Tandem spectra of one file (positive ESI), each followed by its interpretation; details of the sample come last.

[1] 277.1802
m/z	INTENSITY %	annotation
81.0701	9.6	C6H9+
93.0702	10.9	C7H9+
95.0858	11.8	C7H11+
97.0652	9.6	C6H9O+
105.0701	7.4	C8H9+
109.0649	18.9	C7H9O+
109.1015	6.8	C8H13+
111.0807	6.9	C7H11O+
119.0855	8.8	C9H11+
121.0650	8.0	C8H9O+
121.1015	21.9	C9H13+
123.0806	32.7	C8H11O+
149.0970	7.9	C10H13O+
157.0498	29.7
171.1383	12.3	C10H19O2+
173.1327	10.1	C13H17+
213.1643	22.7	C16H21+ (loss of CH2O2 + H2O)
231.1393	8.0	C15H19O2+ (loss of C2H6O)
231.1748	45.1	C16H23O+ (loss of CH2O2)
259.1328	10.5
259.1707	16.1
277.1799	100.0	precursor
ID: [M+H]+ of C17H24O3; best candidate, uncertain: 13-Keto-8(14)-Podocarpen-18-oic acid, CC1(C(=O)O)CCCC2(C)C3CCC(=O)C=C3CCC12. Confidence 0.57. Elutes at 8.1 min.
Ranked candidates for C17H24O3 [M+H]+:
13-Keto-8(14)-Podocarpen-18-oic acid, CC1(C(=O)O)CCCC2(C)C3CCC(=O)C=C3CCC12: 57%
CC1(C(=O)O)CCC2C(CCC3=CC(=O)CCC32C)C1: 4%
CC(C)=C1CC(C)(C(=O)O)C23CCCC12CC(=O)CC3: 3%
none of these: 36%

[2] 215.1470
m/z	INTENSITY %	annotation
77.0059	7.8	C2H5OS+
81.0702	7.0	C6H9+
83.0858	8.4	C6H11+
91.0212	3.0	C3H7OS+
95.0857	15.4	C7H11+
97.1015	2.3	C7H13+
107.0858	1.8	C8H11+
109.1014	16.3	C8H13+
119.0858	1.3	C9H11+ (loss of C3H12OS)
123.1171	3.7	C9H15+ (loss of C3H8OS)
125.1330	1.5	C9H17+ (loss of C3H6OS)
139.1481	1.5	C10H19+ (loss of C2H4OS)
145.1014	1.2
155.0860	1.2
163.1483	1.1	C12H19+ (loss of H4OS)
165.1641	9.8	C12H21+ (loss of H2OS)
169.1017	2.0
173.0961	4.3
187.1118	2.5
197.0964	2.3
198.0503	1.1
215.1468	100.0	precursor
ID: Ion C12H23OS+, likely [M+H]+ of C12H22OS; structure open. Confidence 0.89. Elutes at 7.8 min.

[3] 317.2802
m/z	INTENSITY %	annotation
109.1013	9.5	C8H13+
155.1068	13.4	C9H15O2+
172.1335	100.0	C9H18NO2+
173.1176	21.8	C9H17O3+
271.2070	3.5
294.1019	4.7
ID: Ion formula probably C17H37N2O3+. This ion alone may not settle the call. Confidence 0.54. Elutes at 8.1 min.

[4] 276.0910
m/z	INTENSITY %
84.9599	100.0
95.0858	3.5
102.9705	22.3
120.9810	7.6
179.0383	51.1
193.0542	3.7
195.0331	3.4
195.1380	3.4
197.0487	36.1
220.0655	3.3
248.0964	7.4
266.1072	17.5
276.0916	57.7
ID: Reads as calcium adduct ion (CaC13H18NO3+). Confidence 0.61. Elutes at 8.0 min.

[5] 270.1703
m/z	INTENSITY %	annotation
95.0856	26.5	C7H11+
105.0700	25.8	C8H9+
107.0858	26.7	C8H11+
133.1015	27.9	C10H13+
147.1171	26.4	C11H15+
149.0601	100.0
151.1124	34.2	C10H15O+
159.1174	62.6	C12H15+
170.1178	27.5	C9H16NO2+
173.1328	26.6	C13H17+ (loss of CH7NO4)
175.1486	33.4	C13H19+ (loss of CH5NO4)
177.1276	75.3	C12H17O+ (loss of C2H7NO3)
193.1224	44.9	C12H17O2+ (loss of C2H7NO2)
199.1482	33.1
207.1389	43.7	C13H19O2+ (loss of CH5NO2)
208.1419	91.5
217.1592	66.0
225.1309	83.1
235.1337	47.4	C14H19O3+ (loss of H2O + NH3)
235.1696	91.9
252.1322	27.3
253.1433	46.0	C14H21O4+ (loss of NH3)
ID: Ion formula probably C14H24NO4+. Confidence 0.54. Elutes at 7.5 min.

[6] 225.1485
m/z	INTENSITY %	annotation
81.0701	18.2	C6H9+
83.0858	8.3	C6H11+
93.0700	10.9	C7H9+
95.0857	28.6	C7H11+
97.0648	8.6	C6H9O+
99.0440	12.0	C5H7O2+
100.1123	9.8
105.0337	49.4	C7H5O+
105.0702	15.3	C8H9+
107.0857	11.0	C8H11+
119.0857	20.0	C9H11+
121.1014	12.2	C9H13+
123.0806	12.8	C8H11O+
133.1013	14.3	C10H13+ (loss of C3H8O3)
135.1170	8.9	C10H15+ (loss of C3H6O3)
147.1168	8.7	C11H15+ (loss of C2H6O3)
149.0600	100.0
161.1326	36.1	C12H17+ (loss of CH2O2 + H2O)
171.1171	10.1	C13H15+ (loss of 3 H2O)
179.1433	15.7	C12H19O+ (loss of CH2O2)
189.1273	14.4	C13H17O+ (loss of 2 H2O)
207.1387	16.2	C13H19O2+ (loss of H2O)
ID: Ion C13H21O3+, likely [M+H]+ of C13H20O3; structure open. Confidence 0.97. Elutes at 7.9 min.

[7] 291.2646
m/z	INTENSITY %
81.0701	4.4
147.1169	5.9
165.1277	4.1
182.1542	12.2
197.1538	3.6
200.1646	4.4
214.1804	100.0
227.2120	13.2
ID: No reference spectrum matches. Candidate ion formulas, none certain: C15H35N2O3+ (score 0.26, explains 73%). Elutes at 7.8 min.

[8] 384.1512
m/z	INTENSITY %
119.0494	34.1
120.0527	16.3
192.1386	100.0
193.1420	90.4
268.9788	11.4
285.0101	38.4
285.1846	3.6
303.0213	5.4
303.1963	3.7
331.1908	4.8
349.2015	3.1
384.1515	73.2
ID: Reads as siloxane background ion. This scan alone may not settle the call. Confidence 0.93. Elutes at 8.1 min.

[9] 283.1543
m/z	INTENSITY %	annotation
81.0702	6.3	C6H9+
83.0858	17.1	C6H11+
85.0286	18.3	C4H5O2+
93.0701	6.2	C7H9+
95.0857	7.7	C7H11+
99.0442	5.8	C5H7O2+
107.0857	49.5	C8H11+
111.0807	5.6	C7H11O+
121.1014	8.4	C9H13+
123.0806	6.4	C8H11O+
125.0963	100.0	C8H13O+
139.0756	16.0	C8H11O2+
139.1121	10.9	C9H15O+
141.0548	25.5	C7H9O3+
145.1013	14.9	C11H13+
149.0601	29.0	C9H9O2+
165.0915	8.2	C10H13O2+
181.1226	40.1	C11H17O2+
187.1124	11.2	C13H15O+ (loss of C2H8O4)
205.1228	25.0	C13H17O2+ (loss of C2H6O3)
223.1333	80.4	C13H19O3+ (loss of C2H4O2)
247.1700	5.9
ID: Ion C15H23O5+, likely [M+H]+ of C15H22O5; structure open. Confidence 0.89. Elutes at 8.1 min.

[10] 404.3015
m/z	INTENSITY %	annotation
93.0699	14.0	C7H9+
95.0493	14.8	C6H7O+
107.0858	14.5	C8H11+
109.0652	23.5	C7H9O+
123.0808	27.0	C8H11O+
129.0184	12.3	C5H5O4+
143.0706	20.8	C7H11O3+
149.0962	13.2	C10H13O+
153.0912	12.0	C9H13O2+
239.1282	30.1
251.1649	39.1
267.1233	18.1
273.1855	22.5	C18H25O2+
285.1333	15.5
291.1957	100.0	C18H27O3+
295.1183	19.9
305.2111	37.4	C19H29O3+ (loss of C2H13NO3)
313.1288	58.6
323.2226	25.7	C19H31O4+ (loss of C2H11NO2)
341.2326	15.4	C19H33O5+ (loss of C2H9NO)
346.9770	13.9
359.2430	19.6	C19H35O6+ (loss of C2H7N)
ID: Ion formula probably C21H42NO6+. This ion alone may not settle the call. Confidence 0.65. Elutes at 7.7 min.

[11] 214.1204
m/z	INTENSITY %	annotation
81.0702	12.6	C6H9+
85.0654	4.0	C5H9O+
88.0761	3.2	C4H10NO+
93.0575	23.5	C6H7N+•
95.0495	2.9	C6H7O+
95.0856	14.0	C7H11+
97.0654	3.1	C6H9O+
98.0970	3.6	C6H12N+
100.1126	8.1	C6H14N+
105.0707	4.4	C8H9+
109.1017	5.1	C8H13+
119.0857	3.2	C9H11+ (loss of C3H6NNaO)
121.1013	10.4	C9H13+ (loss of C3H4NNaO)
144.0810	2.8	C10H10N+ (loss of C2H7NaO)
161.1333	12.4	C12H17+ (loss of NNaO)
164.1520	3.6
169.1707	4.1
179.1439	5.2
186.0919	20.3
196.0843	2.9
197.1539	3.0
214.1195	100.0	precursor
ID: Ion formula probably C12H17NNaO+. Confidence 0.80. Elutes at 8.0 min.

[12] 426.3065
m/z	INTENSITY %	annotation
89.0599	18.9	C4H9O2+
91.0544	8.4	C7H7+
93.0701	6.2	C7H9+
99.0441	10.0	C5H7O2+
99.0806	5.4	C6H11O+
101.0599	5.7	C5H9O2+
109.1014	6.3	C8H13+
119.0858	100.0	C9H11+
125.0967	5.3	C8H13O+
127.0752	4.7	C7H11O2+
133.0859	7.0	C6H13O3+
136.1124	9.3	C9H14N+
137.0964	22.5	C9H13O+
151.1120	11.8	C10H15O+
161.0965	5.0	C11H13O+
168.1386	4.6	C10H18NO+
181.1227	5.9	C11H17O2+
189.0915	6.1	C12H13O2+
195.1232	9.3	C8H19O5+
221.1180	6.5	C13H17O3+
281.1386	25.3
313.1651	10.0
ID: Ion formula probably C20H44NO8+. This ion alone may not settle the call. Confidence 0.82. Elutes at 7.7 min.

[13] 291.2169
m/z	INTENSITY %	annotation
79.0546	5.4	C6H7+
81.0702	35.7	C6H9+
93.0704	4.0	C7H9+
95.0492	4.4	C6H7O+
95.0860	3.9
97.0649	20.2	C6H9O+
99.0806	47.1	C6H11O+
101.0599	8.0	C5H9O2+
101.0962	8.5	C6H13O+
107.0857	8.8	C8H11+
113.0596	6.4	C6H9O2+
115.0755	74.0	C6H11O2+
117.0913	20.0	C6H13O2+
133.1015	11.0	C10H13+
135.0802	5.2	C9H11O+
151.1122	8.8	C10H15O+
157.1020	4.1	C12H13+
157.1226	100.0	C9H17O2+
175.1333	5.8	C9H19O3+
245.1536	5.8
273.1498	5.4
291.2179	7.8	precursor
ID: Ion C15H31O5+, likely [M+H]+ of C15H30O5; structure open. Confidence 0.83. Elutes at 7.5 min.

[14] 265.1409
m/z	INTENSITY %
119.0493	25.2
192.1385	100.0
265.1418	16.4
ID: Ion formula probably C13H22NaO4+. Some main peaks are unassigned, so the spectrum may be mixed. Elutes at 7.9 min.

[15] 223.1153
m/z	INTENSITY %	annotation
95.0856	3.4	C7H11+
107.0857	7.2	C8H11+
119.0857	3.9	C9H11+
121.1014	3.2	C9H13+
125.0963	3.9	C8H13O+ (loss of C5H6S)
137.0963	3.3	C9H13O+ (loss of C4H6S)
145.1014	3.4	C11H13+ (loss of C2H6OS)
147.1170	4.4	C11H15+ (loss of C2H4OS)
149.0236	20.3
149.0423	7.4	C9H9S+ (loss of C4H10O)
149.0600	4.4
151.0578	3.8	C9H11S+ (loss of C4H8O)
163.0578	40.5	C10H11S+ (loss of C3H8O)
163.1119	3.8	C11H15O+ (loss of C2H4S)
172.1249	10.6	C13H16+•
176.0657	5.7	C11H12S+•
177.0735	27.0	C11H13S+ (loss of C2H6O)
190.0813	3.4
205.1047	5.8	C13H17S+ (loss of H2O)
205.1588	6.0
206.1127	7.9	C13H18S+•
223.1153	100.0	precursor
ID: The ion is C13H19OS+. This scan alone may not settle the call. Confidence 0.95. Elutes at 8.1 min.

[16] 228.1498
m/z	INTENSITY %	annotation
81.0702	40.4	C6H9+
83.0858	35.3	C6H11+
85.0650	7.0
93.0701	15.1	C7H9+
95.0857	100.0	C7H11+
97.0650	8.7
97.1014	26.9	C7H13+
105.0701	6.9	C8H9+
107.0858	9.4	C8H11+
109.1014	63.4	C8H13+
111.0807	10.4
119.0857	15.6	C9H11+
123.1170	9.2	C9H15+
133.1014	23.8	C10H13+ (loss of C4H5N3)
135.1170	9.0	C10H15+ (loss of C4H3N3)
137.0963	7.9
147.1172	11.8	C11H15+ (loss of C3H3N3)
151.1483	10.5
175.1485	72.8
193.1589	29.2
211.1696	10.3
228.1502	64.2	precursor
ID: Ion formula probably C14H18N3+. Confidence 0.76. Elutes at 8.1 min.

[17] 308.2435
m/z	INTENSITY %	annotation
81.0702	28.7	C6H9+
89.0600	21.8	C4H9O2+
93.0702	15.7	C7H9+
95.0858	15.3	C7H11+
97.0650	11.0	C6H9O+
99.0807	27.3	C6H11O+
101.0599	100.0	C5H9O2+
101.0964	11.2	C6H13O+
107.0857	13.9	C8H11+
111.0443	10.4	C6H7O2+
113.0599	23.0	C6H9O2+
115.0756	34.3	C6H11O2+
117.0912	52.6	C6H13O2+
145.1228	10.3	C8H17O2+
155.0706	13.0	C8H11O3+
157.1227	67.9	C9H17O2+
163.1332	27.6	C8H19O3+
173.0812	58.9
175.1334	18.6	C9H19O3+
273.1484	11.5
291.1599	11.1
291.2170	36.6	C15H31O5+ (loss of NH3)
ID: Ion C15H34NO5+, likely [M+NH4]+ of C15H30O5; structure open. Confidence 0.87. Elutes at 7.6 min.

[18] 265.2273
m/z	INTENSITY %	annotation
119.0493	24.7	C8H7O+
192.1385	100.0	C12H18NO+ (loss of C4H11N)
205.1222	3.1
207.1017	6.9
247.1693	5.0
ID: Ion formula probably C16H29N2O+. This spectrum alone may not be enough to confirm it. Confidence 0.50. Elutes at 8.0 min.

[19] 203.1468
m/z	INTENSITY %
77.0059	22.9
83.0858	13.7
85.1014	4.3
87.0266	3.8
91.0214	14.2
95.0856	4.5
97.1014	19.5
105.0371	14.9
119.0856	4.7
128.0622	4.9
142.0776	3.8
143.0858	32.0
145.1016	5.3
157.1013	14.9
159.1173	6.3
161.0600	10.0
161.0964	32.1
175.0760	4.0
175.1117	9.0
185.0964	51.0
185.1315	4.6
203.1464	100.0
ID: Ion formula probably C11H23OS+. This spectrum alone may not be enough to confirm it. Elutes at 7.9 min.

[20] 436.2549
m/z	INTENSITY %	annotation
83.0493	3.6
101.0599	24.4	C5H9O2+
111.0442	37.7	C6H7O2+
129.0548	56.4	C6H9O3+
147.0654	50.8	C6H11O4+
183.1019	13.7	C10H15O3+
201.1124	100.0	C10H17O4+
329.1600	13.1
401.2175	8.0	C20H33O8+ (loss of H2O + NH3)
ID: [M+NH4]+ of C20H34O9; best candidate, uncertain: (AA-BD)2 linear, O=C(O)CCCCC(=O)OCCCCOC(=O)CCCCC(=O)OCCCCO. Likely class: Hydroxy acids and derivatives. Confidence 0.63. Elutes at 7.5 min.
Ranked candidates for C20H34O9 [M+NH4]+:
(AA-BD)2 linear, O=C(O)CCCCC(=O)OCCCCOC(=O)CCCCC(=O)OCCCCO: 63%
none of these: 37%

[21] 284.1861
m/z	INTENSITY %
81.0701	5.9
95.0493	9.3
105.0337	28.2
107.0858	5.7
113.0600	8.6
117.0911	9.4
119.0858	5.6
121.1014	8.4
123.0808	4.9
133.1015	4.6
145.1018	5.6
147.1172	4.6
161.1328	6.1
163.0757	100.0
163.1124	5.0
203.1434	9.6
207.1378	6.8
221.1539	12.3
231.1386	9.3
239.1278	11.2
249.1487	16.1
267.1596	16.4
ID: Ion C15H26NO4+, likely [M+NH4]+ of C15H22O4; structure open. Elutes at 7.7 min.

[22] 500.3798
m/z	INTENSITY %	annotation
99.0806	4.4	C6H11O+
101.0963	3.4
115.0755	14.5	C6H11O2+
117.0912	100.0	C6H13O2+
175.1331	41.8	C9H19O3+
233.1751	18.3	C12H25O4+
251.1859	3.4
291.2168	3.3
309.0660	5.5
483.3531	6.7	C24H51O9+ (loss of NH3)
ID: Likely PPG (8), CC(O)COC(C)COC(C)COC(C)COC(C)COC(C)COC(C)COC(C)CO (C24H50O9, [M+NH4]+). Likely class: Organooxygen compounds. Confidence 0.77. Elutes at 7.9 min.
Ranked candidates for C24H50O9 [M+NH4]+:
PPG (8), CC(O)COC(C)COC(C)COC(C)COC(C)COC(C)COC(C)COC(C)CO: 77%
OCCCOCCCOCCCOCCCOCCCOCCCOCCCOCCCO: 5%
CC(O)COC(C)COC(C)COC(C)COCC(C)OCC(C)OCC(C)OCC(C)O: 4%
none of these: 14%

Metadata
Source given for the study: environmental samples
Instrument: Q Exactive
Study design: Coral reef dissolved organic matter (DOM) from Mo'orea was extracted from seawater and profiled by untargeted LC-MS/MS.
Method: Q Exactive LC-MS/MS, PPL extract
Setting: coral reef, Mo'orea
Material: seawater DOM (PPL extract)
Data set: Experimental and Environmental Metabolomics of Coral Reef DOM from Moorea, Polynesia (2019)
